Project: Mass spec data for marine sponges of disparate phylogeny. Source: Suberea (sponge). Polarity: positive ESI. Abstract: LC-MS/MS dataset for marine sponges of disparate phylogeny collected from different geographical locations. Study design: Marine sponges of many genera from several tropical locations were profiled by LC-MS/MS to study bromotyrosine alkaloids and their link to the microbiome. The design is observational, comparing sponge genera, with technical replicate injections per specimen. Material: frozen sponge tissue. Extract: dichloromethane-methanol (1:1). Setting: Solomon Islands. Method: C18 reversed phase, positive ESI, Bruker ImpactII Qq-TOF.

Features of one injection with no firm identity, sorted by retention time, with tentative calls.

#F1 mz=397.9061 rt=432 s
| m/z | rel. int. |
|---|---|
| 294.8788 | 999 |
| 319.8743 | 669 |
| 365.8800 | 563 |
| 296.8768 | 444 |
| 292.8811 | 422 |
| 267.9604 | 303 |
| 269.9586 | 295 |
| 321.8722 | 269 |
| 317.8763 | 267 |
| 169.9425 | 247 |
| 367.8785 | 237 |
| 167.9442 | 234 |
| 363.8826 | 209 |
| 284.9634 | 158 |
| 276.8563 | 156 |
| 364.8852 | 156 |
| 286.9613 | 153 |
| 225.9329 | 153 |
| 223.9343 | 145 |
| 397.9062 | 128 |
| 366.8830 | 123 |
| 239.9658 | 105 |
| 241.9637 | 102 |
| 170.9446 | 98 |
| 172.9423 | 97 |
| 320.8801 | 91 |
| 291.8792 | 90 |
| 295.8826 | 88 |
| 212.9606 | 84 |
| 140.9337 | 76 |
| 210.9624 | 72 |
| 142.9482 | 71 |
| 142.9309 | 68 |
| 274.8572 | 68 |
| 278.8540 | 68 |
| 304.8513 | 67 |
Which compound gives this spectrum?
Reads as inorganic or metal-containing ion. Confidence 0.80.

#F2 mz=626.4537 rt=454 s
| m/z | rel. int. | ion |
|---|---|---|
| 626.4531 | 999 | C37H60N3O5+ (precursor) |
| 608.4420 | 140 | C37H58N3O4+ (loss of H2O) |
| 609.4473 | 50 |  |
Best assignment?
Ion formula probably C37H60N3O5+. Confidence 0.69.

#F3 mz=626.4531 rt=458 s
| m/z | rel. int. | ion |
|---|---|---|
| 626.4536 | 999 | C37H60N3O5+ (precursor) |
| 608.4435 | 143 | C37H58N3O4+ (loss of H2O) |
| 609.4445 | 62 |  |
| 167.0925 | 38 |  |
| 294.8800 | 35 |  |
Identity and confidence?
Ion formula probably C37H60N3O5+. Confidence 0.61.
Candidates for C37H59N3O5 [M+H]+, with the chance of each: 0.11 CCCCCC1C=CC(CCCCCC(C(=O)O)C(O)CCC2(O)CC(CC3=CCNC(N)=C3)CC2CC2=NC=CC2)C(O)C1 (in silico) | 0.08 CCCCCC1C=CC(CCCCCC(C(=O)O)C(O)C2C=CC3C(Cc4ccnc(N)c4)C(CNCC)CC3(O)C2)C(O)C1 | 0.81 none of these

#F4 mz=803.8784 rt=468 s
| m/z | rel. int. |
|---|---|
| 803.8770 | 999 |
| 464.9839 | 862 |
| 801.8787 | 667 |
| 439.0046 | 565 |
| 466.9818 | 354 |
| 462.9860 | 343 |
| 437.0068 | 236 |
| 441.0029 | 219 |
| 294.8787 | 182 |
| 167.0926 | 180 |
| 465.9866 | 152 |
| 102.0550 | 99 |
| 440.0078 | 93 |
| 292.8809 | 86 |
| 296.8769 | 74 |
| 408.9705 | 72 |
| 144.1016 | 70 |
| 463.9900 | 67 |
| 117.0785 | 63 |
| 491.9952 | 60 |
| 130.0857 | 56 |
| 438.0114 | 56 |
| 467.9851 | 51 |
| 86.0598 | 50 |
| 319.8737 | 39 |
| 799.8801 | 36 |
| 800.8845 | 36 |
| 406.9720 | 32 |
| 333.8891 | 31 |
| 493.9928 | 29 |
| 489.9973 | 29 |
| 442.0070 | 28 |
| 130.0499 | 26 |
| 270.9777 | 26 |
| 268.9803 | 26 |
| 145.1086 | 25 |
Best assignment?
Small ions: 144.1016 C7H14NO2+, 130.0857 C6H12NO2+, 102.0550 C4H8NO2+, 86.0598 C4H8NO+. No formula scored well. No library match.

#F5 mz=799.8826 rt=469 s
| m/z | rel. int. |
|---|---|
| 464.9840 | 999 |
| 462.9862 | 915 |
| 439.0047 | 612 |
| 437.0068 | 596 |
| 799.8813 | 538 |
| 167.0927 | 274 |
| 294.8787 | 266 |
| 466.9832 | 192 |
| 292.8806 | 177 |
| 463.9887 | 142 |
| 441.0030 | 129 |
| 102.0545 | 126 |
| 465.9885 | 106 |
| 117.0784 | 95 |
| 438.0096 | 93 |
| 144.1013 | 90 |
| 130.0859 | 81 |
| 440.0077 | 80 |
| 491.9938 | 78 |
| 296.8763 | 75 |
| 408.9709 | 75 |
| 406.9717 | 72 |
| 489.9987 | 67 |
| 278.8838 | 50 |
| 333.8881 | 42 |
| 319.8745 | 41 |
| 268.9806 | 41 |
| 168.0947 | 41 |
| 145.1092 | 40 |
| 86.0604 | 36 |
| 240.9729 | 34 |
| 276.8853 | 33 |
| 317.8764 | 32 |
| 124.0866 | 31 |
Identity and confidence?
Small ions: 130.0859 C6H12NO2+, 102.0545 C4H8NO2+. No formula scored well. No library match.

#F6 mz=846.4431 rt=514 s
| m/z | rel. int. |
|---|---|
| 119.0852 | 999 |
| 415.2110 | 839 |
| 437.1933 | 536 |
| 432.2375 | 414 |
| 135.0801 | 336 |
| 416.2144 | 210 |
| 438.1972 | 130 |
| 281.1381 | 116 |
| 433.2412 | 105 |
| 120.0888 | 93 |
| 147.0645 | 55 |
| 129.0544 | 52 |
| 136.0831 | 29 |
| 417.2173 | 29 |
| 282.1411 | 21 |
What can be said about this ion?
Small ions: 135.0801 C9H11O+, 129.0544 C6H9O3+, 119.0852 C9H11+. No formula scored well. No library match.

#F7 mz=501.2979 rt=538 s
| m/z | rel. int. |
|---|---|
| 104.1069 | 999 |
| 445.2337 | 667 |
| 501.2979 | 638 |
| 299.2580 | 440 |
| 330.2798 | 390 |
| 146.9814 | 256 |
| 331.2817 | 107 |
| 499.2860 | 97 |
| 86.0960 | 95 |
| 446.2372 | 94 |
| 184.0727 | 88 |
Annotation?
Mass differences fit C4H8 to 445.2337. Small ions: 104.1069 C5H14NO+, 86.0960 C5H12N+. Often a marker: 104.1069 (choline); isomers are possible. No formula scored well. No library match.

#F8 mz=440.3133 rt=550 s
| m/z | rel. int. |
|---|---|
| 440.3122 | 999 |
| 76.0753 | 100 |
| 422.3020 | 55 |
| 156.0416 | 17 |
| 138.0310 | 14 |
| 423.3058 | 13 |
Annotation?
Mass differences fit H2O to 422.3020. Ranked ion formulas (unconfirmed): C21H47NO6P+ (score 0.77, explains 88%); C26H43NNaO3+ (score 0.19, explains 88%). Top candidate: [M+H]+ of C21H46NO6P. If C21H47NO6P+: assigned ions: 422.3020 C21H45NO5P+, 156.0416 C3H11NO4P+, 138.0310 C3H9NO3P+, 76.0753 C3H10NO+. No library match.

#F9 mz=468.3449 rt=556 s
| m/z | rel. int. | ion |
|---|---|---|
| 468.3442 | 999 | C23H51NO6P+ (precursor) |
| 104.1068 | 798 | C5H14NO+ |
| 325.2733 | 645 | C20H37O3+ (loss of C3H14NO3P) |
| 184.0728 | 360 | C5H15NO4P+ |
| 124.9996 | 175 | C2H6O4P+ |
| 326.2771 | 155 |  |
| 86.0962 | 142 | C5H12N+ |
| 466.2937 | 118 |  |
| 299.2581 | 66 | C18H35O3+ (loss of C5H16NO3P) |
| 166.0625 | 66 | C5H13NO3P+ |
| 448.2823 | 57 |  |
| 294.2793 | 56 |  |
| 105.1094 | 52 |  |
| 98.9833 | 50 | H4O4P+ |
| 95.0859 | 33 | C7H11+ |
Best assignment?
Probably LPC O-15:0, C23H50NO6P, as [M+H]+. Confidence 0.79.

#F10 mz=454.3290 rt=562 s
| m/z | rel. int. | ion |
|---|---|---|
| 454.3291 | 999 | C22H49NO6P+ (precursor) |
| 98.9839 | 154 | H4O4P+ |
| 173.0205 | 84 | C3H10O6P+ |
| 313.2733 | 42 | C19H37O3+ (loss of C3H12NO3P) |
| 285.2784 | 32 | C18H37O2+ (loss of C4H12NO4P) |
| 156.0416 | 29 | C3H11NO4P+ |
| 72.0804 | 27 | C4H10N+ |
| 155.0101 | 11 | C3H8O5P+ |
| 75.0440 | 10 | C3H7O2+ |
| 383.2555 | 9 | C18H40O6P+ (loss of C4H9N) |
| 138.0311 | 8 | C3H9NO3P+ |
| 314.2770 | 8 |  |
| 71.0848 | 8 | C5H11+ |
Identity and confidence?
Tentatively CCCCCCCCCCCCCCCCOCC(O)COP(=O)(O)OCCNC or a related isomer (C22H48NO6P, [M+H]+). Class: Glycerophospholipids. Confidence 0.50.
Candidates for C22H48NO6P [M+H]+, with the chance of each: 0.21 CCCCCCCCCCCCCCCCOCC(O)COP(=O)(O)OCCNC | 0.79 none of these

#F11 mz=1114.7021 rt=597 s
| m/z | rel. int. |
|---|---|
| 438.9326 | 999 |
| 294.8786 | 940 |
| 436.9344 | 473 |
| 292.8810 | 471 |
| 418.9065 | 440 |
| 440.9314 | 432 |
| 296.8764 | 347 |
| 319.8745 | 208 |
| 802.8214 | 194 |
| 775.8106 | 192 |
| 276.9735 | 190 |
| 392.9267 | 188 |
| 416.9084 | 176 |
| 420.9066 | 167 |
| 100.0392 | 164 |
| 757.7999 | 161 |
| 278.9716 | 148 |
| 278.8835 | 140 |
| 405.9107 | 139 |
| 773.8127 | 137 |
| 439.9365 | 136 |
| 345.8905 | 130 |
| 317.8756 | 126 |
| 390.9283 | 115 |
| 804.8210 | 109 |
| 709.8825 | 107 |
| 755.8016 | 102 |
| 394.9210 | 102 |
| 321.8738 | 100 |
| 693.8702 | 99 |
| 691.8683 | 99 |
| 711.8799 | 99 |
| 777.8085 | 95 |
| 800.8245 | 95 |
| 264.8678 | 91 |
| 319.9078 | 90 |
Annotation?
Small ions: 100.0392 C4H6NO2+. No formula scored well. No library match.

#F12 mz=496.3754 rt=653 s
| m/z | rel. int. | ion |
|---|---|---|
| 104.1067 | 999 | C5H14NO+ |
| 496.3765 | 975 | C25H55NO6P+ (precursor) |
| 184.0732 | 468 | C5H15NO4P+ |
| 327.2897 | 266 | C20H39O3+ (loss of C5H16NO3P) |
| 124.9996 | 226 | C2H6O4P+ |
| 86.0963 | 205 | C5H12N+ |
| 166.0623 | 56 | C5H13NO3P+ |
| 98.9844 | 51 | H4O4P+ |
| 105.1100 | 51 |  |
| 168.0783 | 43 | C5H15NO3P+ |
| 313.2744 | 33 |  |
| 155.0103 | 30 |  |
| 85.1012 | 25 |  |
| 463.2828 | 21 |  |
| 239.2365 | 21 |  |
| 71.0728 | 20 |  |
Identity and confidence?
Probably LPC O-17:0, C25H54NO6P, as [M+H]+. Confidence 0.77.

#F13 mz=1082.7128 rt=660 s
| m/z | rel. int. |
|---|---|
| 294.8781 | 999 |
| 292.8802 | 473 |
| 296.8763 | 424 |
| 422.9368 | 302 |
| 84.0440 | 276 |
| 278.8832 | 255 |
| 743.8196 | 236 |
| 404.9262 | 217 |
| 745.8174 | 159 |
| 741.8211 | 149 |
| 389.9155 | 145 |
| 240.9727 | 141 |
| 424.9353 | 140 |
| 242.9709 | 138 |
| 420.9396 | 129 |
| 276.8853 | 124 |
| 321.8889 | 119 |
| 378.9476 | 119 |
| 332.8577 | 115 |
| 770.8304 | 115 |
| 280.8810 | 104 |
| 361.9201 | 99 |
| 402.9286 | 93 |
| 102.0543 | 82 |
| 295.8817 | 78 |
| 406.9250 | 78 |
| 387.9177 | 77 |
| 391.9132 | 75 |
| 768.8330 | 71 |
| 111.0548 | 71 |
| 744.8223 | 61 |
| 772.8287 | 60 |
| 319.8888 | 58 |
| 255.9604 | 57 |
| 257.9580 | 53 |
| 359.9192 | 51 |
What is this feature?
Ion formula probably C62H100NO14+. This ion alone may not settle the call. Some main peaks are unassigned, so the spectrum may be mixed.

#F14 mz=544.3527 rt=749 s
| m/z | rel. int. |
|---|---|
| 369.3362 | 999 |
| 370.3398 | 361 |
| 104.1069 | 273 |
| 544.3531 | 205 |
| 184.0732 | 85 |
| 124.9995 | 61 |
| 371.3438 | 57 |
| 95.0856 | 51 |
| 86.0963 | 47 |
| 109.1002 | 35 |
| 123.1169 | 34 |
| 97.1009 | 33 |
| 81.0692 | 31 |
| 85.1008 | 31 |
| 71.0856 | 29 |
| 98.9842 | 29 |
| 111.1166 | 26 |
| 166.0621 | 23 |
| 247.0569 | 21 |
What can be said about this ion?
Small ions: 104.1069 C5H14NO+, 95.0856 C7H11+. Often a marker: 104.1069 (choline); isomers are possible. No formula scored well. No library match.

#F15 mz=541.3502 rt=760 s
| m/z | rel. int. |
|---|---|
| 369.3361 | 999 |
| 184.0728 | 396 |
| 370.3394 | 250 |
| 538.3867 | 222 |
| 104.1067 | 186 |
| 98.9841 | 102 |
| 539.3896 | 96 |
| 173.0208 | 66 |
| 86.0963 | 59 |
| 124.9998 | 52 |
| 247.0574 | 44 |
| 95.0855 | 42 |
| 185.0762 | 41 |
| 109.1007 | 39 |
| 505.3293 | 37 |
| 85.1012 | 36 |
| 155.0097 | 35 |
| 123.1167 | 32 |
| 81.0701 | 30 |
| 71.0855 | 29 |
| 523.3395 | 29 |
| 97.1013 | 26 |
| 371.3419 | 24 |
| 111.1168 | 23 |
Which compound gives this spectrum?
Small ions: 104.1067 C5H14NO+, 86.0963 C5H12N+. Often a marker: 104.1067 (choline); isomers are possible. No formula scored well. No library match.

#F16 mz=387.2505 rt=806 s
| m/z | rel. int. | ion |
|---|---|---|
| 387.2502 | 999 | C22H36NaO4+ (precursor) |
| 355.2239 | 745 | C21H32NaO3+ (loss of CH4O) |
| 356.2276 | 169 |  |
| 357.2313 | 21 |  |
Which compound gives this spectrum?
Ion formula probably C22H36NaO4+. Confidence 0.69.
